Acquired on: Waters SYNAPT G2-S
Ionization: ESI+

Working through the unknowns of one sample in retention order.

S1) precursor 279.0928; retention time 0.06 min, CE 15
strong (>30%): 279.094 [precursor] 201.043 [C12H10OP+ (C6H6 lost)] 201.039
medium (5-30%): 219.055 206.880 202.047 185.047 173.046 171.029 153.061 128.056
weak (<5%): 159.916 129.062
-> Tentatively Triphenylphosphine oxide, O=P(c1ccccc1)(c1ccccc1)c1ccccc1 or a related isomer (C18H15OP, [M+H]+). Likely class: Benzene and substituted derivatives.
Ranked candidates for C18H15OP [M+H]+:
- 0.29 Triphenylphosphine oxide, O=P(c1ccccc1)(c1ccccc1)c1ccccc1
- 0.05 2-diphenylphosphanylcyclohexa-2,4-dien-1-one, O=C1CC=CC=C1P(c1ccccc1)c1ccccc1
- 0.03 4-diphenylphosphanylphenol, Oc1ccc(P(c2ccccc2)c2ccccc2)cc1
- 0.63 other

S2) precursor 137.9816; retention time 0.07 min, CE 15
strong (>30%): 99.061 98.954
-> Reads as inorganic or metal-containing ion. A better scan would help confirm this.

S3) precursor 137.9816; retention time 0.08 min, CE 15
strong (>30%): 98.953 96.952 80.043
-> Reads as inorganic or metal-containing ion. A better scan would help confirm this.

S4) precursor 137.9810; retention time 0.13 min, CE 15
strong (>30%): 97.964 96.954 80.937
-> Reads as inorganic or metal-containing ion.

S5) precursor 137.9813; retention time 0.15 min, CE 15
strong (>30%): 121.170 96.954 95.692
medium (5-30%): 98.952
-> Reads as inorganic or metal-containing ion. A better scan would help confirm this.

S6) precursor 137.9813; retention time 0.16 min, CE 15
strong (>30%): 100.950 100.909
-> Reads as inorganic or metal-containing ion. A better scan would help confirm this.

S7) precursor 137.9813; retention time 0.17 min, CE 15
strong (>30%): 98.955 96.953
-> Reads as inorganic or metal-containing ion. A better scan would help confirm this.

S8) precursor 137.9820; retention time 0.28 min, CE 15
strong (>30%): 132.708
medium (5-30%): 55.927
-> Reads as inorganic or metal-containing ion. A better scan would help confirm this.

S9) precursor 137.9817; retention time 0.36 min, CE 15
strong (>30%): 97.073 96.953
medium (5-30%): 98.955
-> Reads as inorganic or metal-containing ion.

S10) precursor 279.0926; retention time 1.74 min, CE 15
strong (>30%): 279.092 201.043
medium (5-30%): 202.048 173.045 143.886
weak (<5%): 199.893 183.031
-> Composition C18H16OP+; not identified further. A better scan would help confirm this. Some main peaks are unassigned, so the spectrum may be mixed.

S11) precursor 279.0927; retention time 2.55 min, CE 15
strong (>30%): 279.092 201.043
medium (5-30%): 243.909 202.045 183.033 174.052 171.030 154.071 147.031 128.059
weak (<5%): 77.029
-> Ion C18H16OP+, likely [M+H]+ of C18H15OP; structure open. Some main peaks are unassigned, so the spectrum may be mixed.

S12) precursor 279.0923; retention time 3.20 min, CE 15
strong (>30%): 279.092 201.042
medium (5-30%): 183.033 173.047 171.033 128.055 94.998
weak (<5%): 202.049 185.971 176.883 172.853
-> [M+H]+ of C18H15OP, probably Triphenylphosphine oxide, O=P(c1ccccc1)(c1ccccc1)c1ccccc1. Some main peaks are unassigned, so the spectrum may be mixed.

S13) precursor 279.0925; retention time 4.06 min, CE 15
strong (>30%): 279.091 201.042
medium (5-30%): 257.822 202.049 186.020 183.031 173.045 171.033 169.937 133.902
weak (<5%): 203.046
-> [M+H]+ of C18H15OP, probably Triphenylphosphine oxide, O=P(c1ccccc1)(c1ccccc1)c1ccccc1. Some main peaks are unassigned, so the spectrum may be mixed.

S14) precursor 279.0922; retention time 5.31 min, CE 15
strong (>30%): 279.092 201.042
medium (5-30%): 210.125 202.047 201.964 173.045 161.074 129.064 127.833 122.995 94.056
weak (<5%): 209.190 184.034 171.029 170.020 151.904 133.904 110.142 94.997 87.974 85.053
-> [M+H]+ of C18H15OP; best candidate, uncertain: Triphenylphosphine oxide, O=P(c1ccccc1)(c1ccccc1)c1ccccc1. Some main peaks are unassigned, so the spectrum may be mixed.

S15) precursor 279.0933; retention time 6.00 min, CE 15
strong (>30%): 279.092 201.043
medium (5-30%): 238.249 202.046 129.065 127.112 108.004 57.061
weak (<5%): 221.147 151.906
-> Composition C18H16OP+; not identified further. Some main peaks are unassigned, so the spectrum may be mixed.
